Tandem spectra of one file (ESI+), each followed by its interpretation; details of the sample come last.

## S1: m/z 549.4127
{57.0704, 248} [C4H9+] {71.0858, 119} [C5H11+] {85.1012, 103} [C6H13+] {87.0443, 83} [C4H7O2+] {89.0598, 999} {133.0858, 409} {155.0992, 61} {177.1120, 262} {267.1565, 120} [C13H24NaO4+] {549.4153, 538} [C31H58NaO6+ (precursor)]
Best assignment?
Best ion formula, uncertain: C31H58NaO6+. This spectrum alone may not be enough to confirm it. Observed at 8.9 min.

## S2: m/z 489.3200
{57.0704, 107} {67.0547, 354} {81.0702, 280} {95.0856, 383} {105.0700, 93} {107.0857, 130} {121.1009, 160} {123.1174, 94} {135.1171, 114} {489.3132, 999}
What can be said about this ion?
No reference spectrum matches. Formula candidates: C29H45O6+ (score 0.75, explains 84%). If C29H45O6+: peaks explained: 135.1171 C10H15+, 123.1174 C9H15+, 121.1009 C9H13+, 107.0857 C8H11+, 105.0700 C8H9+, 95.0856 C7H11+, 81.0702 C6H9+, 67.0547 C5H7+, 57.0704 C4H9+. Observed at 8.9 min.

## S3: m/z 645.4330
{59.0496, 506} [C3H7O+] {88.0757, 204} {89.0598, 175} {117.0906, 83} [C6H13O2+] {249.1100, 851} [C12H18NaO4+] {283.2639, 189} [C18H35O2+] {302.9550, 85} {365.1925, 231} [C18H30NaO6+] {437.6823, 59} {645.4329, 999} [C36H62NaO8+ (precursor)]
What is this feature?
Ion C36H62NaO8+, likely [M+Na]+ of C36H62O8; structure open. A better scan would help confirm this. Observed at 8.9 min.

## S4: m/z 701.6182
{59.0496, 823} [C3H7O+] {89.0597, 462} {105.0699, 390} [C8H9+] {117.0697, 378} [C9H9+] {131.0856, 375} [C10H11+] {133.0862, 122} {145.1013, 108} [C11H13+] {384.3256, 999} [C26H42NO+] {401.3533, 572} [C26H45N2O+] {665.5949, 124}
Which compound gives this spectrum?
Best ion formula, uncertain: C44H81N2O4+. Observed at 8.9 min.
Candidates for C44H80N2O4 [M+H]+, with the chance of each: CCCCCCC(O)CCCCCCCCCCC(=O)NCc1cccc(CNC(=O)CCCCCCCCCCC(O)CCCCCC)c1, p=32%; CCCCCCC(O)CCCCCCCCCCC(=O)NCc1ccc(CNC(=O)CCCCCCCCCCC(O)CCCCCC)cc1, p=8%; CCC(O)CCCCCCCCCCCCCCC(=O)NCc1cccc(CNC(=O)CCCCCCCCCCCCCCC(O)CC)c1, p=3%; CCCC(O)CCCCCCCCCCCCCC(=O)NCc1cccc(CNC(=O)CCCCCCCCCCCCCC(O)CCC)c1, p=3%; none of these, p=54%

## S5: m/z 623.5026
{57.0703, 926} [C4H9+] {59.0496, 646} [C3H7O+] {67.0545, 999} [C5H7+] {71.0858, 817} [C5H11+] {79.0544, 818} [C6H7+] {81.0701, 963} [C6H9+] {91.0542, 964} [C7H7+] {93.0700, 624} [C7H9+] {95.0856, 985} [C7H11+] {623.5036, 652} [C41H67O4+ (precursor)]
Identity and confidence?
Best ion formula, uncertain: C41H67O4+. Observed at 8.9 min.

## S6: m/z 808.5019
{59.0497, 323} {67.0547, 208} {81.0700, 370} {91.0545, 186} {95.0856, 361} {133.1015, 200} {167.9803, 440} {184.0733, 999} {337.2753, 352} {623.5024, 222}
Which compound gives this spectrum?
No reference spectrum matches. No confident formula. By mass alone: 133.1015 C10H13+, 95.0856 C7H11+, 91.0545 C7H7+, 81.0700 C6H9+, 67.0547 C5H7+, 59.0497 C3H7O+. Observed at 8.9 min.

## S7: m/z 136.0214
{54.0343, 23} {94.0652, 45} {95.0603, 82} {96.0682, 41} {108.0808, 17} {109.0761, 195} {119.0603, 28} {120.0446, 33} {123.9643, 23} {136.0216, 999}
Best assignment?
Best ion formula, uncertain: C7H6NS+. This spectrum alone may not be enough to confirm it. Observed at 8.9 min.

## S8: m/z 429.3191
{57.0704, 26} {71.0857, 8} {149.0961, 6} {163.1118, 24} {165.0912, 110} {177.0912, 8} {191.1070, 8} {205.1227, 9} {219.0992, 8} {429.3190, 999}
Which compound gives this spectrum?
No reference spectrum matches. Formula candidates: C22H46NaO6+ (score 0.22, explains 90%). By mass alone: 163.1118 C11H15O+, 149.0961 C10H13O+, 71.0857 C5H11+, 57.0704 C4H9+. Observed at 9.0 min.

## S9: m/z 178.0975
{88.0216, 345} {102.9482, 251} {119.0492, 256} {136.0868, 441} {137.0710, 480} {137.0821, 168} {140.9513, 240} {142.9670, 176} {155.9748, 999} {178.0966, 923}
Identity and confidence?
Best ion formula, uncertain: C9H12N3O+. This spectrum alone may not be enough to confirm it. Observed at 9.0 min.

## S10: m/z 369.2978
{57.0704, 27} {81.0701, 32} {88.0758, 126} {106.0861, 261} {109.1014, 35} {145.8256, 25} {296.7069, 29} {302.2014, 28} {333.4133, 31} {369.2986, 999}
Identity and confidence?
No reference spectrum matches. No confident formula. By mass alone: 109.1014 C8H13+, 106.0861 C4H12NO2+, 88.0758 C4H10NO+, 81.0701 C6H9+, 57.0704 C4H9+. Observed at 9.0 min.

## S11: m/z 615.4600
{57.0339, 98} [C3H5O+] {59.0496, 999} [C3H7O+] {89.0599, 368} {115.0755, 114} [C6H11O2+] {117.0911, 188} [C6H13O2+] {133.0859, 183} {195.0989, 173} [C9H16NaO3+] {333.2047, 92} [C18H30NaO4+] {335.2192, 902} [C18H32NaO4+] {615.4599, 845} [C36H64NaO6+ (precursor)]
Identity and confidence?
Best ion formula, uncertain: C36H64NaO6+. A better scan would help confirm this. Observed at 9.1 min.

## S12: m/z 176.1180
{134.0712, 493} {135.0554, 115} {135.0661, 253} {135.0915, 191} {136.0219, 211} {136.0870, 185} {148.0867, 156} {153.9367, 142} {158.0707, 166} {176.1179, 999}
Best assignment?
Best ion formula, uncertain: C10H14N3+. Observed at 9.1 min.

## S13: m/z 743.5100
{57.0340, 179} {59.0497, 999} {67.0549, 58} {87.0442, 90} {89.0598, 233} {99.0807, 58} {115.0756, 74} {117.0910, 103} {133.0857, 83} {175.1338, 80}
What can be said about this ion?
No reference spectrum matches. Formula candidates: C44H71O9+ (score 0.72, explains 94%). Top candidate: [M+H]+ of C44H70O9. If C44H71O9+: fragments: 175.1338 C9H19O3+, 117.0910 C6H13O2+, 115.0756 C6H11O2+, 99.0807 C6H11O+, 87.0442 C4H7O2+, 67.0549 C5H7+, 59.0497 C3H7O+, 57.0340 C3H5O+. Observed at 9.1 min.

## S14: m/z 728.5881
{57.0705, 192} [C4H9+] {59.0497, 353} [C3H7O+] {71.0859, 234} [C5H11+] {83.0857, 51} [C6H11+] {85.1014, 139} [C6H13+] {87.0441, 137} [C4H7O2+] {89.0598, 999} {117.0909, 158} [C6H13O2+] {133.0859, 406} {177.1123, 151}
Which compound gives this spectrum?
Ion C38H82NO11+, likely [M+NH4]+ of C38H78O11; structure open. Class: Organooxygen compounds. Observed at 9.1 min.
Candidates for C38H78O11 [M+NH4]+, with the chance of each: CCCCCCCCCCCCCCCCCCOCCOCCOCCOCCOCCOCCOCCOCCOCCOCCO, p=11%; CCCCCCCCCCCCCCOCC(C)OCC(C)OCC(C)OCC(C)OCCOCCOCCOCCOCCOCCO, p=10%; CCCCCCCCCCCCCCCOCC(C)OCC(C)OCC(C)OCCOCCOCCOCCOCCOCCOCCO, p=5%; CCCCCCCCCCCCOCC(C)OCC(C)OCC(C)OCC(C)OCC(C)OCC(C)OCCOCCOCCOCCO, p=5%; CCCCCCCCCCCCCCCCOCC(C)OCC(C)OCCOCCOCCOCCOCCOCCOCCOCCO (in silico), p=4%; none of these, p=65%

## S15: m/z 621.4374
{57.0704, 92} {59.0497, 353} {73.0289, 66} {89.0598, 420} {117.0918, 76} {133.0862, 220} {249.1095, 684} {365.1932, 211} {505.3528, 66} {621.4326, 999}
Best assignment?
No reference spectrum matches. No confident formula. By mass alone: 133.0862 C6H13O3+, 89.0598 C4H9O2+, 73.0289 C3H5O2+, 59.0497 C3H7O+, 57.0704 C4H9+. Observed at 9.1 min.

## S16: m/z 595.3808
{57.0704, 41} [C4H9+] {59.0496, 251} [C3H7O+] {87.0441, 57} [C4H7O2+] {89.0597, 77} {133.0857, 41} {311.3133, 62} {467.3941, 39} {473.2357, 39} {476.3375, 39} {595.3821, 999} [C31H56NaO9+ (precursor)]
What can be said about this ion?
Best ion formula, uncertain: C31H56NaO9+. This ion alone may not settle the call. Observed at 9.2 min.

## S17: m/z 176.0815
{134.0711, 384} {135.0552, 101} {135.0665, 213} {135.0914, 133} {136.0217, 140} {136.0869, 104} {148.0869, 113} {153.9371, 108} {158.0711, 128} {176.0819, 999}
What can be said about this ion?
Ion formula C9H10N3O+; adduct and structure open. Observed at 9.2 min.

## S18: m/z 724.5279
{59.0496, 874} [C3H7O+] {67.0545, 254} [C5H7+] {69.0701, 225} [C5H9+] {81.0702, 323} [C6H9+] {89.0597, 392} {95.0856, 279} [C7H11+] {117.0910, 203} [C6H13O2+] {133.0860, 210} {337.2732, 999} [C21H37O3+] {388.2616, 215} [C20H39NO4P+]
Identity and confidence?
Tentatively the lipid PE O-36:5 (C41H74NO7P, [M+H]+). A better scan would help confirm this. Observed at 9.2 min.

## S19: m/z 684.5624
{57.0340, 142} [C3H5O+] {57.0705, 231} [C4H9+] {59.0496, 789} [C3H7O+] {71.0858, 202} [C5H11+] {85.1012, 172} [C6H13+] {87.0442, 74} [C4H7O2+] {89.0597, 999} {117.0912, 240} [C6H13O2+] {133.0857, 513} {177.1120, 159}
Which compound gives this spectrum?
[M+NH4]+ of C36H74O10; a weak lead is CCCCCCCCCCCCCCOCC(C)OCC(C)OCC(C)OCC(C)OCCOCCOCCOCCOCCO or something close to it. Class: Organooxygen compounds. Observed at 9.2 min.
Candidates for C36H74O10 [M+NH4]+, with the chance of each: CCCCCCCCCCCCCCCCCCOCCOCCOCCOCCOCCOCCOCCOCCOCCO, p=18%; CCCCCCCCCCCCCCOCC(C)OCC(C)OCC(C)OCC(C)OCCOCCOCCOCCOCCO, p=12%; CCCCCCCCCCCCCCCCOCC(C)OCC(C)OCCOCCOCCOCCOCCOCCOCCO, p=11%; CCCCCCCCCCCCCCCOCC(C)OCC(C)OCC(C)OCCOCCOCCOCCOCCOCCO, p=7%; CCCCCCCCCCCCCOCC(C)OCC(C)OCC(C)OCC(C)OCC(C)OCCOCCOCCOCCO, p=4%; none of these, p=48%

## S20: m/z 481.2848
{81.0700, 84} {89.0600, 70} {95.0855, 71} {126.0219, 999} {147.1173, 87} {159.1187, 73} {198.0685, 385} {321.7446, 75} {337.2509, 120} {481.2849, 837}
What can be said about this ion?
Ion formula C28H43NaO3P+; adduct and structure open. This ion alone may not settle the call. Observed at 9.2 min.

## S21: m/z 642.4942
{59.0496, 779} [C3H7O+] {89.0597, 728} {95.0856, 868} [C7H11+] {109.1014, 713} [C8H13+] {121.1011, 520} [C9H13+] {135.1169, 556} [C10H15+] {163.1122, 754} [C11H15O+] {227.1280, 999} [C12H19O4+] {325.1997, 508} {491.3727, 581}
Identity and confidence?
Ion C36H68NO8+, likely [M+NH4]+ of C36H64O8; structure open. Observed at 9.2 min.

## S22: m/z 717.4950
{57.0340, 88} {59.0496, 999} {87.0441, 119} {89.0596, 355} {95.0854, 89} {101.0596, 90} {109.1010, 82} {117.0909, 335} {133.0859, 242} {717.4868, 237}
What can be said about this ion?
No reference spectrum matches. Formula candidates: C42H69O9+ (score 0.39, explains 84%). By mass alone: 133.0859 C6H13O3+, 117.0909 C6H13O2+, 109.1010 C8H13+, 101.0596 C5H9O2+, 95.0854 C7H11+, 89.0596 C4H9O2+, 87.0441 C4H7O2+, 59.0496 C3H7O+, 57.0340 C3H5O+. Observed at 9.2 min.

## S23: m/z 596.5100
{57.0702, 232} [C4H9+] {59.0495, 289} [C3H7O+] {71.0858, 158} [C5H11+] {85.1013, 254} [C6H13+] {89.0598, 999} {117.0910, 96} [C6H13O2+] {133.0859, 569} {177.1112, 115} {326.3049, 98} [C20H40NO2+] {327.1995, 92}
Annotation?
Ion C32H70NO8+, likely [M+NH4]+ of C32H66O8; structure open. Class: Organooxygen compounds. Observed at 9.2 min.
Candidates for C32H66O8 [M+NH4]+, with the chance of each: CCCCCCCCCCCCCCCCCCOCCOCCOCCOCCOCCOCCOCCO, p=49%; none of these, p=51%

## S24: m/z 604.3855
{50.0351, 31} {59.0496, 152} [C3H7O+] {87.0442, 478} [C4H7O2+] {121.0649, 246} [C8H9O+] {163.0753, 171} [C10H11O2+] {177.1272, 999} [C12H17O+ (piece *Cc1cc(C)c(O)c(C(C)(C)C)c1)] {178.1305, 40} {207.1014, 620} [C12H15O3+] {219.1377, 55} [C14H19O2+ (piece *C(=O)CCc1cc(C)c(O)c(C(C)(C)C)c1)] {263.1638, 754} [C16H23O3+ (piece *CCOC(=O)CCc1cc(C)c(O)c(C(C)(C)C)c1)]
What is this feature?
Likely Cc1cc(CCC(=O)OCCOCCOCCOC(=O)CCc2cc(C)c(O)c(C(C)(C)C)c2)cc(C(C)(C)C)c1O (C34H50O8, [M+NH4]+). Class: Benzene and substituted derivatives. Observed at 9.2 min.
Candidates for C34H50O8 [M+NH4]+, with the chance of each: Cc1cc(CCC(=O)OCCOCCOCCOC(=O)CCc2cc(C)c(O)c(C(C)(C)C)c2)cc(C(C)(C)C)c1O, p=85%; none of these, p=15%

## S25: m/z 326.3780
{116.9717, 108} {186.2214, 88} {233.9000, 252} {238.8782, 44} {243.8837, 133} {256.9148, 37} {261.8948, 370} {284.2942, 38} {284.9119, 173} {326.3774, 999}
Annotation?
Best ion formula, uncertain: C22H48N+. Observed at 9.2 min.

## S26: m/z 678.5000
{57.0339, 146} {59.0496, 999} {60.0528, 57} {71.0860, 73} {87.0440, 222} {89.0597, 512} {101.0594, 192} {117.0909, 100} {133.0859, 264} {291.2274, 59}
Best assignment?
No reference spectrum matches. No confident formula. By mass alone: 133.0859 C6H13O3+, 117.0909 C6H13O2+, 101.0594 C5H9O2+, 89.0597 C4H9O2+, 87.0440 C4H7O2+, 71.0860 C5H11+, 59.0496 C3H7O+, 57.0339 C3H5O+. Observed at 9.2 min.

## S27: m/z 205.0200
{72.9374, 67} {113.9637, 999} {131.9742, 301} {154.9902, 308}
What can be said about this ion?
Reads as inorganic or metal-containing ion. Observed at 9.2 min.

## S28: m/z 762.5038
{57.0703, 95} [C4H9+] {59.0496, 149} [C3H7O+] {67.0546, 68} [C5H7+] {81.0701, 90} [C6H9+] {95.0856, 120} [C7H11+] {120.9661, 999} {164.0084, 931} [C2H8NNaO4P+] {313.2729, 96} [C19H37O3+] {621.4863, 382} {622.4882, 72}
Annotation?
Ion formula C41H74NNaO8P+; adduct and structure open. Class: Glycerophospholipids. Observed at 9.2 min.

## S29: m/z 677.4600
{57.0340, 171} [C3H5O+] {57.0704, 69} [C4H9+] {59.0496, 999} [C3H7O+] {87.0441, 181} [C4H7O2+] {89.0597, 279} {115.0754, 173} [C6H11O2+] {117.0909, 238} [C6H13O2+] {133.0859, 182} {489.3516, 56} {677.4597, 588} [C37H66NaO9+ (precursor)]
What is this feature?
Ion C37H66NaO9+, likely [M+Na]+ of C37H66O9; structure open. A better scan would help confirm this. Observed at 9.2 min.

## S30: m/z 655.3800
{57.0341, 124} [C3H5O+] {59.0497, 999} [C3H7O+] {87.0442, 106} [C4H7O2+] {89.0598, 122} [C4H9O2+] {101.0594, 121} [C5H9O2+] {117.0910, 100} [C6H13O2+] {335.2403, 75} {375.8626, 81} {433.2943, 75} {655.3815, 484} [C33H60KO10+ (precursor)]
What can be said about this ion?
[M+K]+ of C33H60O10; a weak lead is Nonoxynol-9, CCCCCCCCCc1ccc(OCCOCCOCCOCCOCCOCCOCCOCCOCCO)cc1 or something close to it. This ion alone may not settle the call. Observed at 9.3 min.

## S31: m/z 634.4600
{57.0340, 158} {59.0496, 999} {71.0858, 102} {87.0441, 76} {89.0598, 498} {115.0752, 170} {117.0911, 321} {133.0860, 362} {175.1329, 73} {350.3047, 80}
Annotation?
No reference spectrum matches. No confident formula. By mass alone: 133.0860 C6H13O3+, 117.0911 C6H13O2+, 115.0752 C6H11O2+, 89.0598 C4H9O2+, 87.0441 C4H7O2+, 71.0858 C5H11+, 59.0496 C3H7O+, 57.0340 C3H5O+. Observed at 9.3 min.

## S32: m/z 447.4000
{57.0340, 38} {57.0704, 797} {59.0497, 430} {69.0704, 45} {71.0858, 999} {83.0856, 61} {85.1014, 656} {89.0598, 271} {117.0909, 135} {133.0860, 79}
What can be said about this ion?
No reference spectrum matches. Formula candidates: C33H51+ (score 0.35, explains 56%). By mass alone: 133.0860 C6H13O3+, 117.0909 C6H13O2+, 89.0598 C4H9O2+, 85.1014 C6H13+, 83.0856 C6H11+, 71.0858 C5H11+, 59.0497 C3H7O+, 57.0704 C4H9+. Observed at 9.3 min.

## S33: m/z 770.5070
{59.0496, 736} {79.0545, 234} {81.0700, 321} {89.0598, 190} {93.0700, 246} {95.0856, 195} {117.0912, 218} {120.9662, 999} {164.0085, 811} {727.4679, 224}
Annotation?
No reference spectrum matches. No confident formula. By mass alone: 117.0912 C6H13O2+, 95.0856 C7H11+, 93.0700 C7H9+, 89.0598 C4H9O2+, 81.0700 C6H9+, 79.0545 C6H7+, 59.0496 C3H7O+. Observed at 9.3 min.

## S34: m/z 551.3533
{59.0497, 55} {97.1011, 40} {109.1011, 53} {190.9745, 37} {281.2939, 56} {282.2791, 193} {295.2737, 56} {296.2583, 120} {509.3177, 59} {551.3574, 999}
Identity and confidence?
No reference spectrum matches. No confident formula. By mass alone: 109.1011 C8H13+, 97.1011 C7H13+, 59.0497 C3H7O+. Observed at 9.3 min.

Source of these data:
Organism or sample type: Mus musculus
Instrument: Q Exactive
Sample: material: serum; method: C18 reverse phase, positive mode, Q Exactive; treatment: control (no sleep deprivation); strain: C57BL/6N; health: healthy; extract: methanol-water (4:1)
Study: ONR Primary - plasma
